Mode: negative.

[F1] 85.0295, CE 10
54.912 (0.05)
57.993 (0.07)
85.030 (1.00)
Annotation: Tentative composition C4H5O2-. May be an in-source fragment. The spectrum may be mixed. Eluted at 0.5 min.

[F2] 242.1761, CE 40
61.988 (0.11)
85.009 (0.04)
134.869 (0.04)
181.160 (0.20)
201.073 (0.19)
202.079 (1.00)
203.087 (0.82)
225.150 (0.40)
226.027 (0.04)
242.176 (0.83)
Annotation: The ion is C13H24NO3-. Much of the strong signal is not assigned to this ion. Eluted at 0.7 min.

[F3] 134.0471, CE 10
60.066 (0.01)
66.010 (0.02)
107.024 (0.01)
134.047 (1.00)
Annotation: C5H4N5-; most likely C5H5N5 as [M-H]-. No structure assigned. Eluted at 0.4 min.

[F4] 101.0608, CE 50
59.014 (0.32) <C2H3O2- (C3H6 lost)>
65.980 (0.06)
101.061 (1.00) <C5H9O2- (precursor)>
Annotation: C5H9O2-; most likely C5H10O2 as [M-H]-. No structure assigned. This scan alone may not settle the call. Eluted at 0.6 min.

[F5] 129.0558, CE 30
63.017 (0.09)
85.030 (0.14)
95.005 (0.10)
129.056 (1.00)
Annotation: C6H9O3-; most likely C6H10O3 as [M-H]-. No structure assigned. Eluted at 0.5 min.

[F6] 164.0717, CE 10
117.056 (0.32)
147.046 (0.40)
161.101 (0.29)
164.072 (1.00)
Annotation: C9H10NO2-; most likely C9H11NO2 as [M-H]-. No structure assigned. Eluted at 0.6 min.

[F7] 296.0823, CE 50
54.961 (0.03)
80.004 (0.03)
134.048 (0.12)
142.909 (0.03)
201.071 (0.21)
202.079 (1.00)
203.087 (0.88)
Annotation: The ion is C11H14N5O3S-. This scan alone may not settle the call. Eluted at 0.6 min.

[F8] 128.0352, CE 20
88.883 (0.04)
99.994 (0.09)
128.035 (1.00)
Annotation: Tentative composition C5H6NO3-. This scan alone may not settle the call. Eluted at 0.6 min.

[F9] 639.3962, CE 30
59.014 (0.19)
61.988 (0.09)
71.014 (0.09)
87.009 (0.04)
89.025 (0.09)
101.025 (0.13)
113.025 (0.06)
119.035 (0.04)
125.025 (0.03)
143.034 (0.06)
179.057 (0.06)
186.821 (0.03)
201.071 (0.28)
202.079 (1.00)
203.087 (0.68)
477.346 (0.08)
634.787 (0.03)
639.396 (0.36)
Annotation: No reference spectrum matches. No confident formula. Fragments with one fitting formula: 101.025 C4H5O3-, 89.025 C3H5O3-, 71.014 C3H3O2-, 59.014 C2H3O2-. Eluted at 0.6 min.

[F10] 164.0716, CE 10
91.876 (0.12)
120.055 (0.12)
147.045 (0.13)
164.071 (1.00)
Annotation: C9H10NO2-; most likely C9H11NO2 as [M-H]-. No structure assigned. Eluted at 0.4 min.

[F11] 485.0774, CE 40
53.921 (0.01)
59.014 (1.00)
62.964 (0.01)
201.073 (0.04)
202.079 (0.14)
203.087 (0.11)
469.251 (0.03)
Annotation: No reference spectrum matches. Formula candidates: C21H17N4O8S-, score 0.09. Fragments with one fitting formula: 59.014 C2H3O2-. Eluted at 0.4 min.

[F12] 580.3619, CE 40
59.014 (0.24) <C2H3O2->
61.988 (0.01)
78.959 (0.11) <O3P->
118.054 (0.01)
152.996 (0.04) <C3H6O5P->
168.044 (0.03)
201.071 (0.08)
202.079 (0.30)
203.086 (0.27)
224.069 (0.07) <C7H15NO5P->
242.079 (0.02)
253.217 (0.09) <C16H29O2->
281.249 (1.00) <C18H33O2->
498.265 (0.01)
506.327 (0.59) <C25H49NO7P- (C3H6O2 lost)>
551.974 (0.01)
Annotation: Tentatively the lipid LPC 18:1 (C26H52NO7P, [M+CH3COO]-). Eluted at 0.6 min.

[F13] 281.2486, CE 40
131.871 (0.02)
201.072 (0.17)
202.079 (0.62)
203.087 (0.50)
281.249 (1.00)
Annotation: The ion is C18H33O2-. May be an in-source fragment. Much of the strong signal is not assigned to this ion. Eluted at 0.6 min.

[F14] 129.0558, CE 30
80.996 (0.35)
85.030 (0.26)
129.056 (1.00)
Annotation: The ion is C6H9O3-. This scan alone may not settle the call. Eluted at 0.4 min.

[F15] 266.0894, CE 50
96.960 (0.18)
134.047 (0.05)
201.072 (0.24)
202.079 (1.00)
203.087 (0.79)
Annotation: Tentative composition C10H12N5O4-. Much of the strong signal is not assigned to this ion. Eluted at 0.5 min.

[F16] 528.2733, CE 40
59.014 (0.07) <C2H3O2->
61.988 (0.05)
65.049 (0.03)
78.959 (0.29) <O3P->
140.011 (0.14) <C2H7NO4P->
165.855 (0.03)
196.038 (0.07) <C5H11NO5P->
201.071 (0.23)
202.079 (1.00)
203.087 (0.82)
230.149 (0.03)
232.127 (0.03)
242.045 (0.08) <C13H8NO4->
259.243 (0.06) <C19H31->
287.780 (0.04)
303.233 (0.81) <C20H31O2->
342.075 (0.03)
528.275 (0.06) <C26H43NO8P- (precursor)>
Annotation: Tentative composition C26H43NO8P-. Eluted at 0.6 min.
Possible structures for C26H44NO8P [M-H]- (probability): CCCCCC=CCC=CCC=CCC=CCCCC(=O)OC(COC=O)COP(=O)(O)OCCN (in silico) 0.13; CCCCCC=CCC=CCC=CCC=CCCCC(=O)OCC(COP(=O)(O)OCCN)OC=O (in silico) 0.03; none of these 0.84

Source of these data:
Mass spectrometer: Thermo Orbitrap Exploris 120
Run details: run type: pooled QC; chromatography: HILIC; Atlantis Premier BEH Z-HILIC Column (2.1 × 100 mm, 1.7 μm); material: Tumor cells
Data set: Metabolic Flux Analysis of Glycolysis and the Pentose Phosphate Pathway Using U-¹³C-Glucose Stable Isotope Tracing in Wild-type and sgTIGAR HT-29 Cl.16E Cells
